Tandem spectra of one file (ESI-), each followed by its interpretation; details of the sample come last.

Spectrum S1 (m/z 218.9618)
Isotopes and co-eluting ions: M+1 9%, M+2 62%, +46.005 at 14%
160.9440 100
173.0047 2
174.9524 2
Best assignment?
Likely inorganic or metal-containing ion. Estimated probability 0.65. Observed at 7.6 min. Energy setting: 35.

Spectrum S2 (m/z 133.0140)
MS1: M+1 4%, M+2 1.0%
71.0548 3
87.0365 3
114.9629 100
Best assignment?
Ion formula probably C4H5O5-. This scan alone may not settle the call. Some main peaks are unassigned, so the spectrum may be mixed. Observed at 7.6 min. Energy setting: 35.

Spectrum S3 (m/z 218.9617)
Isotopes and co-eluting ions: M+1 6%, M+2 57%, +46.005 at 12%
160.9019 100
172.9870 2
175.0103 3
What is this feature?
Ion formula probably C8H5Cl2O3-. This scan alone may not settle the call. Some main peaks are unassigned, so the spectrum may be mixed. Observed at 7.6 min. Energy setting: 35.

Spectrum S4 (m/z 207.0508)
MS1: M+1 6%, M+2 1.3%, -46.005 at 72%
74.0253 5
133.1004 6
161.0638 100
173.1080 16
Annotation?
Ion formula C7H11O7-; adduct and structure open. This scan alone may not settle the call. Some main peaks are unassigned, so the spectrum may be mixed. Observed at 7.7 min. Energy setting: 35.

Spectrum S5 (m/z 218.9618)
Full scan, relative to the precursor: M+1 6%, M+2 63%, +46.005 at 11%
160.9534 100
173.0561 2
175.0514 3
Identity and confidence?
Ion formula C8H5Cl2O3-; adduct and structure open. This scan alone may not settle the call. Some main peaks are unassigned, so the spectrum may be mixed. Observed at 7.7 min. Energy setting: 35.

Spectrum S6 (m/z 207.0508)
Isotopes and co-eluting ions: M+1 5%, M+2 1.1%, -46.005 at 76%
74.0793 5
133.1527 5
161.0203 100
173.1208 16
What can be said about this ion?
Ion formula C7H11O7-; adduct and structure open. This scan alone may not settle the call. Some main peaks are unassigned, so the spectrum may be mixed. Observed at 7.7 min. Energy setting: 35.

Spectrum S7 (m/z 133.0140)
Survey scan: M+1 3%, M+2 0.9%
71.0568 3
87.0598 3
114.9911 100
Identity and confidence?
Ion formula C4H5O5-; adduct and structure open. This scan alone may not settle the call. Some main peaks are unassigned, so the spectrum may be mixed. Observed at 7.7 min. Energy setting: 35.

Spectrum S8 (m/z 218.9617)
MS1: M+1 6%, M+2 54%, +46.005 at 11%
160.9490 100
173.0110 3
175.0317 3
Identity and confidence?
Ion formula probably C8H5Cl2O3-. This scan alone may not settle the call. Some main peaks are unassigned, so the spectrum may be mixed. Observed at 7.7 min. Energy setting: 35.

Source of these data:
Listed for the study as a whole: Jatropha curcas, blank sample
MS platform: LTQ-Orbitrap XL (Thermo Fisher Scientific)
Sample: tissue: fruit; isolate: KDRI2022_SE15_JC0003; dev stage: stage 3
Project: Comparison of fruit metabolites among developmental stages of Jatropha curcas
